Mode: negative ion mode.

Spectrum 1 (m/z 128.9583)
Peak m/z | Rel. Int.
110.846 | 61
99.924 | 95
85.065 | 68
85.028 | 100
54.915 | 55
Likely inorganic or metal-containing ion. This scan alone may not settle the call. Confidence 0.78. The spectrum may be mixed. RT = 24.5 min Collision energy 21.5.

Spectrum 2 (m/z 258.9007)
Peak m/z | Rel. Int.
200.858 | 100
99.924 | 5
Likely inorganic or metal-containing ion. This scan alone may not settle the call. Confidence 0.78. RT = 24.5 min Collision energy 21.5.

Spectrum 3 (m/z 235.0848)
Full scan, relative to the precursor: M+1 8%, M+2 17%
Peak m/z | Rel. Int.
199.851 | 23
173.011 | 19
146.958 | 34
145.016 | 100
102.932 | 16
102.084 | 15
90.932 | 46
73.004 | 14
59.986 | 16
Likely inorganic or metal-containing ion. This scan alone may not settle the call. Confidence 0.78. RT = 24.5 min Collision energy 21.5.

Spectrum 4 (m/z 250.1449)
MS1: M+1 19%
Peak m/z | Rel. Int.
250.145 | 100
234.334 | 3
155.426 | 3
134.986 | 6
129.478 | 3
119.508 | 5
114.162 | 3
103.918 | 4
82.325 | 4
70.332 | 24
Likely inorganic or metal-containing ion. This scan alone may not settle the call. Confidence 0.78. RT = 24.5 min Collision energy 21.5.

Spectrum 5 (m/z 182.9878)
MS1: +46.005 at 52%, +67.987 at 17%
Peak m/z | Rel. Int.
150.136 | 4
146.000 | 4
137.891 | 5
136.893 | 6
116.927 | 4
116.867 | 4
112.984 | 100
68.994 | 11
Likely inorganic or metal-containing ion. Confidence 0.80. RT = 24.5 min Collision energy 21.5.

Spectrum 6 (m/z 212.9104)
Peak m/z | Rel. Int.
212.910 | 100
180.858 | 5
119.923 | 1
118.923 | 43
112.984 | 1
Likely inorganic or metal-containing ion. Confidence 0.80. RT = 24.5 min Collision energy 21.5.

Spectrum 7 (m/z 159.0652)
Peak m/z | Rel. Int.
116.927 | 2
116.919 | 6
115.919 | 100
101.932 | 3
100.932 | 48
Likely inorganic or metal-containing ion. Confidence 0.80. The spectrum may be mixed. RT = 24.5 min Collision energy 21.5.

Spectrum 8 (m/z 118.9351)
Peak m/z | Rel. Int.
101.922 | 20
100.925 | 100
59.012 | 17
Likely inorganic or metal-containing ion. This scan alone may not settle the call. Confidence 0.78. The spectrum may be mixed. RT = 24.5 min Collision energy 21.5.

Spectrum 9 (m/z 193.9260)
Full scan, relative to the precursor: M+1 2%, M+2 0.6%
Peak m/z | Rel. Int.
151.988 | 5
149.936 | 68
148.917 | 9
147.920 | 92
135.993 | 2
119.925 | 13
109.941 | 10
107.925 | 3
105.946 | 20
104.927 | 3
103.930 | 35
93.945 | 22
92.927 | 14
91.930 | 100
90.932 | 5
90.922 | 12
Likely inorganic or metal-containing ion. Confidence 0.80. RT = 24.6 min Collision energy 21.5.

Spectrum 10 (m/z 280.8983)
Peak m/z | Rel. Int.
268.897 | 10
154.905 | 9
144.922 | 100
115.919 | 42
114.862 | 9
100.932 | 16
Likely inorganic or metal-containing ion. Confidence 0.80. RT = 24.6 min Collision energy 21.5.

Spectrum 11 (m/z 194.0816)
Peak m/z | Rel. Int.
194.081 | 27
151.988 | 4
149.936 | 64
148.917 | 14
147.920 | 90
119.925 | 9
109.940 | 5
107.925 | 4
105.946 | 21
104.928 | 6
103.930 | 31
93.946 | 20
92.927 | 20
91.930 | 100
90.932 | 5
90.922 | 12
Likely inorganic or metal-containing ion. Confidence 0.80. The spectrum may be mixed. RT = 24.6 min Collision energy 21.5.

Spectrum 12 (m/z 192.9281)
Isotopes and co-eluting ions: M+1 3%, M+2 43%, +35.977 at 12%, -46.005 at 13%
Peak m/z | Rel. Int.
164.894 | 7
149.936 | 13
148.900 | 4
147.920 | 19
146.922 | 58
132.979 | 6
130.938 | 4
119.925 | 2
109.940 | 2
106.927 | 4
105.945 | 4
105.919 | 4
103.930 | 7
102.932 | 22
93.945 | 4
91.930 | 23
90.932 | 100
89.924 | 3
Likely inorganic or metal-containing ion. Confidence 0.80. RT = 24.6 min Collision energy 21.5.

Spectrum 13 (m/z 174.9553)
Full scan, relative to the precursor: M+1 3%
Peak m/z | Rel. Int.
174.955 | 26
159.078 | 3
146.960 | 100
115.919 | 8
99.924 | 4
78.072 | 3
Likely inorganic or metal-containing ion. Confidence 0.80. RT = 24.6 min Collision energy 21.5.

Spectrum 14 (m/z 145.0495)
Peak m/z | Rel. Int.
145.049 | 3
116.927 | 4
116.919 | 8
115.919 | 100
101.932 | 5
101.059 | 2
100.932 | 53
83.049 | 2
Likely inorganic or metal-containing ion. Confidence 0.80. The spectrum may be mixed. RT = 24.6 min Collision energy 21.5.

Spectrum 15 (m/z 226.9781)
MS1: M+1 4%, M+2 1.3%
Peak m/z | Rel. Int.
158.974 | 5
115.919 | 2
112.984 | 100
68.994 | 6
Likely inorganic or metal-containing ion. This scan alone may not settle the call. Confidence 0.78. RT = 24.6 min Collision energy 21.5.

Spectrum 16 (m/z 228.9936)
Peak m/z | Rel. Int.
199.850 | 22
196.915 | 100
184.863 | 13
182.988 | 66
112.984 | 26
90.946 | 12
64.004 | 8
Likely inorganic or metal-containing ion. Confidence 0.80. The spectrum may be mixed. RT = 24.6 min Collision energy 21.5.

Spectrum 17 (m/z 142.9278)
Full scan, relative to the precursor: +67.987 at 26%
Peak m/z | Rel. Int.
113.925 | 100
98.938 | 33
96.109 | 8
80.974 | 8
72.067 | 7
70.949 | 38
Likely inorganic or metal-containing ion. Confidence 0.80. RT = 24.6 min Collision energy 21.5.

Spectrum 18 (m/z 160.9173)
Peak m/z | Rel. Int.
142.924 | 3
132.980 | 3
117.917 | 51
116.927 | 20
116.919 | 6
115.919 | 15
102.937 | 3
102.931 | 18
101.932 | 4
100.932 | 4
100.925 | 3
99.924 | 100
Likely inorganic or metal-containing ion. Confidence 0.80. The spectrum may be mixed. RT = 24.6 min Collision energy 21.5.

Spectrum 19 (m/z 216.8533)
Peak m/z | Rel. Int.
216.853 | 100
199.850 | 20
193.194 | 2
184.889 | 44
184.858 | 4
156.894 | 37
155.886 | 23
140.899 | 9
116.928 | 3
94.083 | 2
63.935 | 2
Likely inorganic or metal-containing ion. Confidence 0.80. The spectrum may be mixed. RT = 24.6 min Collision energy 21.5.

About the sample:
Source: Solanum lycopersicum
Acquired on: Thermo Q Exactive Plus Orbitrap
Preparation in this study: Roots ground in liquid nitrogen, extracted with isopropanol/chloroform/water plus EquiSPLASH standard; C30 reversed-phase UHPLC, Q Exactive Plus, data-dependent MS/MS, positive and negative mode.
Sample metadata: method: C30 reversed phase, negative mode; treatment: control (no waterlogging); extract: isopropanol/chloroform/methanol lipid extraction; strain: Moneymaker; material: roots
Project: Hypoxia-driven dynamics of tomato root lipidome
